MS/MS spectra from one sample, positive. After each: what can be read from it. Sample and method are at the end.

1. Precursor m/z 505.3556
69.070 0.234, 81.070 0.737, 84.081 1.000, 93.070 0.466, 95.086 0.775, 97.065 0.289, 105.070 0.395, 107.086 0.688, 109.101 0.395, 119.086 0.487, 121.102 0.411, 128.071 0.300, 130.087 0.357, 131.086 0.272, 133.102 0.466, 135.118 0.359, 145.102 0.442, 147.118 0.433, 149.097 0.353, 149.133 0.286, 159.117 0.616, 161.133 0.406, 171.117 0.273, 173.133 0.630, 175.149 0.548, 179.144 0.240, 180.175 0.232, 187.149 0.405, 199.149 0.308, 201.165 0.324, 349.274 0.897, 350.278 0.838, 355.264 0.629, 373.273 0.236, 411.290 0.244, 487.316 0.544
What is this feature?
Low-mass fragments fit 173.133 C13H17+, 171.117 C13H15+, 161.133 C12H17+, 159.117 C12H15+, 149.133 C11H17+, 149.097 C10H13O+, 145.102 C11H13+, 135.118 C10H15+, 133.102 C10H13+, 131.086 C10H11+, 130.087 C6H12NO2+, 128.071 C6H10NO2+, 121.102 C9H13+, 119.086 C9H11+, 109.101 C8H13+, 107.086 C8H11+, 105.070 C8H9+, 97.065 C6H9O+, 95.086 C7H11+, 93.070 C7H9+, 84.081 C5H10N+, 81.070 C6H9+, 69.070 C5H9+. Often a marker: 84.081 (lysine or pipecolate immonium); isomers are possible. Retention time: 4.2 min.

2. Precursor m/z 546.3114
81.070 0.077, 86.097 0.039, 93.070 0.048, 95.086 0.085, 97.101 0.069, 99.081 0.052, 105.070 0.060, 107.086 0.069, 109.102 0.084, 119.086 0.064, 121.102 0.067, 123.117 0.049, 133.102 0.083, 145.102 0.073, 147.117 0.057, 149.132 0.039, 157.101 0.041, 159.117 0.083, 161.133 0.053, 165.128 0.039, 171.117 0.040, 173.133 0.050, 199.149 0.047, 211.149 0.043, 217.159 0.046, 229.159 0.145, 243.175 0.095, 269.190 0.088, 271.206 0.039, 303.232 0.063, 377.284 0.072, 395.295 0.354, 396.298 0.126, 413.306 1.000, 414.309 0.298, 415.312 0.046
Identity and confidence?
Ion formula probably C27H48NO8S+. Retention time: 4.2 min.

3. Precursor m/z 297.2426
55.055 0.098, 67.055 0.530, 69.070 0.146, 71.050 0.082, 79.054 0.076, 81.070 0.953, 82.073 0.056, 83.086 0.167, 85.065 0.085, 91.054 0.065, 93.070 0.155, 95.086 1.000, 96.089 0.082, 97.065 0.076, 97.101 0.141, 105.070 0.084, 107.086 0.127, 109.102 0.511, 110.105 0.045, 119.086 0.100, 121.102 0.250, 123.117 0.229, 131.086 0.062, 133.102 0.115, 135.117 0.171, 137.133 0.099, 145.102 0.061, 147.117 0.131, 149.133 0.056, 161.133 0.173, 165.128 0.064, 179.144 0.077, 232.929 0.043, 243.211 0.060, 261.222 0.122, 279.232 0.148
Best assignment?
Tentatively the lipid FA 18:1;O2 (C18H34O4, [M+H-H2O]+). Estimated probability 0.55. Retention time: 4.2 min.
Annotated peaks: 55.055 C4H7+ | 67.055 C5H7+ | 69.070 C5H9+ | 71.050 C4H7O+ | 79.054 C6H7+ | 81.070 C6H9+ | 83.086 C6H11+ | 85.065 C5H9O+ | 91.054 C7H7+ | 93.070 C7H9+ | 95.086 C7H11+ | 97.065 C6H9O+ | 97.101 C7H13+ | 105.070 C8H9+ | 107.086 C8H11+ | 109.102 C8H13+ | 119.086 C9H11+ | 121.102 C9H13+ | 123.117 C9H15+ | 131.086 C10H11+ | 133.102 C10H13+ | 135.117 C10H15+ | 137.133 C10H17+ | 145.102 C11H13+ | 147.117 C11H15+ | 149.133 C11H17+ | 161.133 C12H17+ | 165.128 C11H17O+ | 179.144 C12H19O+ | 243.211 C18H27+ (loss of 3 H2O) | 261.222 C18H29O+ (loss of 2 H2O) | 279.232 C18H31O2+ (loss of H2O)

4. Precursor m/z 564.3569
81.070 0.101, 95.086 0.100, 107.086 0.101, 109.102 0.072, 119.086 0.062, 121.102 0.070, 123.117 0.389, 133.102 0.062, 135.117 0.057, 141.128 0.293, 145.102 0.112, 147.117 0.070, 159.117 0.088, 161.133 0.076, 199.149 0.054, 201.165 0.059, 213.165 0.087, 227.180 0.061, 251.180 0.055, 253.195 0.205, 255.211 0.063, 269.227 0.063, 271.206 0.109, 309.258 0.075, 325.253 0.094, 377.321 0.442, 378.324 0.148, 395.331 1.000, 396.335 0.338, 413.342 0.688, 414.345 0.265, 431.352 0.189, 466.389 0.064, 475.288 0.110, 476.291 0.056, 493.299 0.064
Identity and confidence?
Ion C28H54NO8S+, likely [M+NH4]+ of C28H50O8S; structure open. Retention time: 4.2 min.

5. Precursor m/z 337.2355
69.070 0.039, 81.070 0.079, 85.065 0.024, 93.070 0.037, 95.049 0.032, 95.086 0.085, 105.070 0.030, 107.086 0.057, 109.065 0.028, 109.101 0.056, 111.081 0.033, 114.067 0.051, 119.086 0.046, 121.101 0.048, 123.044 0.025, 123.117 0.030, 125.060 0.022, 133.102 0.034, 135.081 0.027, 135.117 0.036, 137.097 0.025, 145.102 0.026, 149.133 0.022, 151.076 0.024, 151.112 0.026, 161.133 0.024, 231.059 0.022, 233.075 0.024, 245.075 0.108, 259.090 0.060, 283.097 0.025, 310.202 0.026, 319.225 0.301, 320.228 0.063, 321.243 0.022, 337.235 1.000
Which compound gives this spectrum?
Ion C18H34NaO4+, likely [M+Na]+ of C18H34O4; structure open. This ion alone may not settle the call. Estimated probability 0.89. Retention time: 4.1 min.
Annotated peaks: 69.070 C5H9+ | 81.070 C6H9+ | 85.065 C5H9O+ | 93.070 C7H9+ | 95.049 C6H7O+ | 95.086 C7H11+ | 105.070 C8H9+ | 107.086 C8H11+ | 109.065 C7H9O+ | 109.101 C8H13+ | 111.081 C7H11O+ | 119.086 C9H11+ | 121.101 C9H13+ | 123.044 C7H7O2+ | 123.117 C9H15+ | 125.060 C7H9O2+ | 133.102 C10H13+ | 135.081 C9H11O+ | 135.117 C10H15+ | 137.097 C9H13O+ | 145.102 C11H13+ | 149.133 C11H17+ | 151.076 C9H11O2+ | 151.112 C10H15O+ | 161.133 C12H17+ | 319.225 C18H32NaO3+ (loss of H2O) | 337.235 precursor

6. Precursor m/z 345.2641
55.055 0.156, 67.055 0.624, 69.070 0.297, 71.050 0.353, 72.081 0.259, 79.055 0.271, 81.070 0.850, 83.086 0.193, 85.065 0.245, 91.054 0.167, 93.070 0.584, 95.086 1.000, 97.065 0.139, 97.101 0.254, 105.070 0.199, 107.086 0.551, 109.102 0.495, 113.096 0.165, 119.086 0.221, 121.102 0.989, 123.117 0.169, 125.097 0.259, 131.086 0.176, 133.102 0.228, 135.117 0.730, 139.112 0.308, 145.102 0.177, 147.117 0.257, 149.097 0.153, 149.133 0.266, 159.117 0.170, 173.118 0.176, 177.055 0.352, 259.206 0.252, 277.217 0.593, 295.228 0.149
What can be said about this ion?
Tentatively the lipid FA 18:1;O3 methyl ester (C19H36O5, [M+H]+). Estimated probability 0.51. Retention time: 4.2 min.
Annotated peaks: 55.055 C4H7+ | 67.055 C5H7+ | 69.070 C5H9+ | 71.050 C4H7O+ | 79.055 C6H7+ | 81.070 C6H9+ | 83.086 C6H11+ | 85.065 C5H9O+ | 91.054 C7H7+ | 93.070 C7H9+ | 95.086 C7H11+ | 97.065 C6H9O+ | 97.101 C7H13+ | 105.070 C8H9+ | 107.086 C8H11+ | 109.102 C8H13+ | 113.096 C7H13O+ | 119.086 C9H11+ | 121.102 C9H13+ | 123.117 C9H15+ | 125.097 C8H13O+ | 131.086 C10H11+ | 133.102 C10H13+ | 135.117 C10H15+ | 139.112 C9H15O+ | 145.102 C11H13+ | 147.117 C11H15+ | 149.097 C10H13O+ | 149.133 C11H17+ | 159.117 C12H15+ | 173.118 C9H17O3+ | 259.206 C18H27O+ (loss of CH10O4) | 277.217 C18H29O2+ (loss of CH8O3) | 295.228 C18H31O3+ (loss of CH6O2)

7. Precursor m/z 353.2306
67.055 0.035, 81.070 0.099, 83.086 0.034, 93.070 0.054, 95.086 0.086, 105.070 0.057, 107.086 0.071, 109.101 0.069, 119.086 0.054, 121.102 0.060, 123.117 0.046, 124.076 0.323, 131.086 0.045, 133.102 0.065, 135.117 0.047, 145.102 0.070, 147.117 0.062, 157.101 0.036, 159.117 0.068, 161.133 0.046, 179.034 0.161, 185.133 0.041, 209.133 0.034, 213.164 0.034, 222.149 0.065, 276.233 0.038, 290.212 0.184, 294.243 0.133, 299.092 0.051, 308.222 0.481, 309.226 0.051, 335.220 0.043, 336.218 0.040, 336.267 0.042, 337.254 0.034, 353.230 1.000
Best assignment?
Ion formula probably C18H34NaO5+. This scan alone may not settle the call. Retention time: 4.2 min.

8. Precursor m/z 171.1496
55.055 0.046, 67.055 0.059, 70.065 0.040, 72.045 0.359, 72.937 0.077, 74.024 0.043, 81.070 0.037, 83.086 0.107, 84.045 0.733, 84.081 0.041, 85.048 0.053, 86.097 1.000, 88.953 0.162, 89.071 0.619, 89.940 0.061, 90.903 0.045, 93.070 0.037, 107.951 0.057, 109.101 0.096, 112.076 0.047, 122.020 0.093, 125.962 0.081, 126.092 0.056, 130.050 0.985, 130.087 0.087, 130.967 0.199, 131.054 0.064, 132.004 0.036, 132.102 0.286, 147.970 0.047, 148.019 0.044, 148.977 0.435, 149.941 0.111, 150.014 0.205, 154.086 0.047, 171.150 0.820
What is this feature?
Ion formula probably C9H19N2O+. Estimated probability 0.66. Retention time: 4.2 min.
Chance of each structure for C9H18N2O [M+H]+: 3-Cyclohexyl-1,1-dimethylurea, CN(C)C(=O)NC1CCCCC1 23% | none of these 77%
Annotated peaks: 55.055 C4H7+ | 67.055 C5H7+ | 70.065 C4H8N+ | 72.045 C3H6NO+ (loss of C6H13N) | 83.086 C6H11+ (loss of C3H8N2O) | 84.045 C4H6NO+ (loss of C5H13N) | 84.081 C5H10N+ (loss of C4H9NO) | 86.097 C5H12N+ (loss of C4H7NO) | 89.071 C3H9N2O+ (loss of C6H10) | 109.101 C8H13+ (loss of CH6N2O) | 112.076 C6H10NO+ (loss of C3H9N) | 126.092 C7H12NO+ (loss of C2H7N) | 171.150 precursor

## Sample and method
Sample origin: Mus musculus
Instrument: Q Exactive
Material: feces
Dataset: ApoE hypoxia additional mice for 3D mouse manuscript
